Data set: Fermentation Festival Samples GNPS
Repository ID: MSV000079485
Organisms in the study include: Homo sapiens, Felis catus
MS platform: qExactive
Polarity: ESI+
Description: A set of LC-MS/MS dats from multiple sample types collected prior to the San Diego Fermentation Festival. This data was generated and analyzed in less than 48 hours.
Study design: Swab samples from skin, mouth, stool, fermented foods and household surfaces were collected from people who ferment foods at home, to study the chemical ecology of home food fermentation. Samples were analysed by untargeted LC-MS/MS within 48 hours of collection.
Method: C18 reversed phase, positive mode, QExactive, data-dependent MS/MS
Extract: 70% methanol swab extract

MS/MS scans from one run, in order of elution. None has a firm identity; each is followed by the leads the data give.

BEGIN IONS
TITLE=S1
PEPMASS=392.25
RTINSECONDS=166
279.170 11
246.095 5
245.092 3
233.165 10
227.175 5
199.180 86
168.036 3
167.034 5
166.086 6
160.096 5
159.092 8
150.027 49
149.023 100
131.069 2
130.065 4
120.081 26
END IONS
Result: By mass alone: 166.086 C9H12NO2+, 159.092 C10H11N2+, 120.081 C8H10N+. Commonly read as 120.081 (phenylalanine immonium), though other structures fit. No confident formula. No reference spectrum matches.

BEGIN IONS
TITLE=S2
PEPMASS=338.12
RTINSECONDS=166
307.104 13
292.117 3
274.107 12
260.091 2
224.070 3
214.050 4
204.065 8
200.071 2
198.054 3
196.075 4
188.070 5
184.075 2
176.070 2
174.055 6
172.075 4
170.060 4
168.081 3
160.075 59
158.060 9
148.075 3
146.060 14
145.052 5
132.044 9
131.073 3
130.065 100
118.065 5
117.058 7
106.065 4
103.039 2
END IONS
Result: By mass alone: 130.065 C9H8N+, 118.065 C8H8N+. Commonly read as 130.065 (indole methylene), though other structures fit. No confident formula. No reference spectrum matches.

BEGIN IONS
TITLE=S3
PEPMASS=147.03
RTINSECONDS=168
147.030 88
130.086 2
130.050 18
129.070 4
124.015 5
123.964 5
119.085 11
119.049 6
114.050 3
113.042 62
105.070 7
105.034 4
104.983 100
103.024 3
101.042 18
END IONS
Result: No confident formula. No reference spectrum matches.

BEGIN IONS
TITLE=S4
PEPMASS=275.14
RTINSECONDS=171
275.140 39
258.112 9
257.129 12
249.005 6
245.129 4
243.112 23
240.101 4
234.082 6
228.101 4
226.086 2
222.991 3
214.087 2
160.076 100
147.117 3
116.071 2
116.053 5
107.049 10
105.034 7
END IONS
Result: By mass alone: 107.049 C7H7O+. No confident formula. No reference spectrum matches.

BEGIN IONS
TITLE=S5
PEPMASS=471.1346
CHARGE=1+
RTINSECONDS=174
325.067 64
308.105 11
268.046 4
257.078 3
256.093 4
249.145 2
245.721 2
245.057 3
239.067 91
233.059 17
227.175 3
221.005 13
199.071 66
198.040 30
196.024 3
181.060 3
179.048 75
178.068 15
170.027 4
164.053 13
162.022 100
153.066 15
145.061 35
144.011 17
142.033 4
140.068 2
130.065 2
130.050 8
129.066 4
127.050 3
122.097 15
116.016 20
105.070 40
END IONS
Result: By mass alone: 153.066 C7H9N2O2+, 145.061 C5H9N2O3+, 130.050 C5H8NO3+, 122.097 C8H12N+, 105.070 C8H9+. No confident formula. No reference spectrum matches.

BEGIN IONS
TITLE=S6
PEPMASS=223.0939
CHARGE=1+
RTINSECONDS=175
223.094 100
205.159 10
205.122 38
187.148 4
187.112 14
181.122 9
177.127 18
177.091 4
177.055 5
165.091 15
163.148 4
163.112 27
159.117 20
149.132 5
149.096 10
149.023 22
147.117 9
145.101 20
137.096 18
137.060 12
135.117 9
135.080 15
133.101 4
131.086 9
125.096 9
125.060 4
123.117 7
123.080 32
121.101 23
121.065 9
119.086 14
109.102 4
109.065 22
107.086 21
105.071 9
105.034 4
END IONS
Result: By mass alone: 137.096 C9H13O+, 125.096 C8H13O+, 125.060 C7H9O2+, 123.117 C9H15+, 123.080 C8H11O+, 109.102 C8H13+, 109.065 C7H9O+, 107.086 C8H11+. No confident formula. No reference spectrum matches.

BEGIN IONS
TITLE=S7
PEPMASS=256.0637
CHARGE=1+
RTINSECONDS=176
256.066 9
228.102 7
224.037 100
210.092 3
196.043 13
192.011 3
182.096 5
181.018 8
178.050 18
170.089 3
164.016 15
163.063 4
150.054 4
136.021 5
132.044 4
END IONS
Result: No confident formula. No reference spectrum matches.

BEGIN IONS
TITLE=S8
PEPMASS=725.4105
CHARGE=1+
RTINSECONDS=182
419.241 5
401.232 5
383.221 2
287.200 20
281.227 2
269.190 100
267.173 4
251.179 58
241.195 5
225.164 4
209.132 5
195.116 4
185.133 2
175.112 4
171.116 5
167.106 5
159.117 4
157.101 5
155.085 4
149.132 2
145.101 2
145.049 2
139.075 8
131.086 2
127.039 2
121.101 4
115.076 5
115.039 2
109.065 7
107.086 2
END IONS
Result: By mass alone: 157.101 C12H13+, 109.065 C7H9O+. No confident formula. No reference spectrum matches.

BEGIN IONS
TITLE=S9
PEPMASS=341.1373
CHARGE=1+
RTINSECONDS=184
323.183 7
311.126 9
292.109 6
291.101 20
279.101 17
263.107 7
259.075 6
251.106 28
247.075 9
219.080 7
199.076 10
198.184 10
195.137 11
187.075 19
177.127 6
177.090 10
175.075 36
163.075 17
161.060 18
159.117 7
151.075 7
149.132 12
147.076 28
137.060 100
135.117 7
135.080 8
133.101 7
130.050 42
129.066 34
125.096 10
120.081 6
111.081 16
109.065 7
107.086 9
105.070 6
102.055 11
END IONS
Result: By mass alone: 149.132 C11H17+, 147.076 C5H11N2O3+, 130.050 C5H8NO3+, 129.066 C5H9N2O2+, 125.096 C8H13O+, 111.081 C7H11O+, 107.086 C8H11+, 102.055 C4H8NO2+. No confident formula. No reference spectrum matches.

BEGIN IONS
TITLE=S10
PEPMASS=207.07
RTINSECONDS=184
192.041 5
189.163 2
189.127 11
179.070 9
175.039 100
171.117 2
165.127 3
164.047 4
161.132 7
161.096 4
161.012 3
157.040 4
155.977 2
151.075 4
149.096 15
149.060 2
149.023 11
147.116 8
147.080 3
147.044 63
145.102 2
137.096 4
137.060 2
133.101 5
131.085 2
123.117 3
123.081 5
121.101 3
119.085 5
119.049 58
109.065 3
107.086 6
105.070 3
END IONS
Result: By mass alone: 119.085 C9H11+. No confident formula. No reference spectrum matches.

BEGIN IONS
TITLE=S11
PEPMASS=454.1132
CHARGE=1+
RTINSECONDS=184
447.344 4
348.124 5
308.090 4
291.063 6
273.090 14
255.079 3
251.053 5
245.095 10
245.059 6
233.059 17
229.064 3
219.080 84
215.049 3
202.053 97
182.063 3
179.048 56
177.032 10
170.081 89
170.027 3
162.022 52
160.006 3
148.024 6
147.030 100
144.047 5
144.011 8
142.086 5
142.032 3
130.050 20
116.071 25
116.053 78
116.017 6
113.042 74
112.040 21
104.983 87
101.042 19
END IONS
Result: By mass alone: 170.081 C8H12NO3+, 130.050 C5H8NO3+, 116.071 C5H10NO2+, 112.040 C5H6NO2+. No confident formula. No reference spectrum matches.

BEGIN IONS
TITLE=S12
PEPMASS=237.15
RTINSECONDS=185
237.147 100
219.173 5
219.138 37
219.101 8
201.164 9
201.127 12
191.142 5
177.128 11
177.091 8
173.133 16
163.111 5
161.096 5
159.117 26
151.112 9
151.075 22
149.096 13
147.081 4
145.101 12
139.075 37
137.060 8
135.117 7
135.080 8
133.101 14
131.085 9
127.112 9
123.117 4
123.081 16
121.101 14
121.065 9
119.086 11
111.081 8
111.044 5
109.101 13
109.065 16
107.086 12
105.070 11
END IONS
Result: By mass alone: 173.133 C13H17+, 159.117 C12H15+, 149.096 C10H13O+, 133.101 C10H13+, 123.081 C8H11O+, 109.101 C8H13+, 109.065 C7H9O+, 107.086 C8H11+. No confident formula. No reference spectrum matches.

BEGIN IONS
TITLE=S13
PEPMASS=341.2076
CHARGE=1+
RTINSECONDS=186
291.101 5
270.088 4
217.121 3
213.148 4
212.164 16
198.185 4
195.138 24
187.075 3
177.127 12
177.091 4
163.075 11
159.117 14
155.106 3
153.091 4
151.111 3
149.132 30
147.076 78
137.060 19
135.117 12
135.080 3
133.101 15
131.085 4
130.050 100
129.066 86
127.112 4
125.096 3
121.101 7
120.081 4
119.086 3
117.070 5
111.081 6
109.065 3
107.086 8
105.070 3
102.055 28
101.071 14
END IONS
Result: By mass alone: 159.117 C12H15+, 149.132 C11H17+, 147.076 C5H11N2O3+, 133.101 C10H13+, 130.050 C5H8NO3+, 129.066 C5H9N2O2+, 102.055 C4H8NO2+, 101.071 C4H9N2O+. No confident formula. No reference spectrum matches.

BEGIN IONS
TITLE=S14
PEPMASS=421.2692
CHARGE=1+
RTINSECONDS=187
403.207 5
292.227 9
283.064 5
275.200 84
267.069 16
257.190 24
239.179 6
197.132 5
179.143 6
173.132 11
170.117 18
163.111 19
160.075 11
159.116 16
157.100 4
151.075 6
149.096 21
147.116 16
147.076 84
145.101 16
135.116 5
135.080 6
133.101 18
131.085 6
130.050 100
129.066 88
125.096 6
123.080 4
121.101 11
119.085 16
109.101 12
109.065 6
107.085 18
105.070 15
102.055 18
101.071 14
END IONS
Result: By mass alone: 149.096 C10H13O+, 147.116 C11H15+, 147.076 C5H11N2O3+, 133.101 C10H13+, 130.050 C5H8NO3+, 129.066 C5H9N2O2+, 107.085 C8H11+, 102.055 C4H8NO2+. No confident formula. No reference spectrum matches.

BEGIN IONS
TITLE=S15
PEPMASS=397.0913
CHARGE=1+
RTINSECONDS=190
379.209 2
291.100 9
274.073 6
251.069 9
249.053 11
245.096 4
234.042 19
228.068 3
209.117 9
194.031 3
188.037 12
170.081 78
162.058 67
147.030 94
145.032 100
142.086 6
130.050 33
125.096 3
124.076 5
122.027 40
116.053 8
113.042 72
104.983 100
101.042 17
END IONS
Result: By mass alone: 170.081 C8H12NO3+, 142.086 C7H12NO2+, 130.050 C5H8NO3+, 124.076 C7H10NO+. No confident formula. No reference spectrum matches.

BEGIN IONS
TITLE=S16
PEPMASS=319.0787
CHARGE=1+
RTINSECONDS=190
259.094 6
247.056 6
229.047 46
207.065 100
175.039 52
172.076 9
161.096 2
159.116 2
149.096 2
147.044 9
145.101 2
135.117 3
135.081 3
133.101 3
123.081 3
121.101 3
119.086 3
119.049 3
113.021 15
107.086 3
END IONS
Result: No confident formula. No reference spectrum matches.
